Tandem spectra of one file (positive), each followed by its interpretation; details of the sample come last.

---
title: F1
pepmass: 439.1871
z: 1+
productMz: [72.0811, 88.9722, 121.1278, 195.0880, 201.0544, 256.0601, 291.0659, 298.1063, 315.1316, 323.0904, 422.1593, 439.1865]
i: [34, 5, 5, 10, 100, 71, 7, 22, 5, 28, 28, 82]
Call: Likely formula C24H26N2O6 ([M+H]+, ion C24H27N2O6+). Confidence 0.85. It comes off at 179 s.
Fragment ions: 439.1865 = C24H27N2O6+ precursor; 422.1593 = C24H24NO6+ (loss of NH3); 323.0904 = C19H15O5+ (loss of C5H12N2O); 298.1063 = C17H16NO4+ (loss of C7H11NO2); 291.0659 = C18H11O4+ (loss of C6H16N2O2); 256.0601 = C14H10NO4+ (loss of C10H17NO2); 201.0544 = C12H9O3+; 72.0811 = C4H10N+

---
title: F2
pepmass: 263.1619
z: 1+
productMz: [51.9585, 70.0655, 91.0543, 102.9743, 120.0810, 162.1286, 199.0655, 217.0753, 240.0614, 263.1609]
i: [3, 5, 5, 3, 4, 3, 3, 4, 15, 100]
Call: Fragments with one fitting formula: 70.0655 C4H8N+. It comes off at 178 s.

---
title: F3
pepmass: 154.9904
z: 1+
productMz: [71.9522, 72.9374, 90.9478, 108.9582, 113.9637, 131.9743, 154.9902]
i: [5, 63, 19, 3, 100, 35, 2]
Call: Likely inorganic or metal-containing ion. Confidence 0.80. It comes off at 175 s.

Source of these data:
Organism or sample type: Rattus norvegicus
Mass spectrometer: Q Exactive
Method: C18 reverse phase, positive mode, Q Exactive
Material: cecum
Setting: site MI
Extract: 50% MeOH
Project: CMI - SEED - Cecum Metabolomics
Keywords: rat, cecum, SEED, CMI
Repository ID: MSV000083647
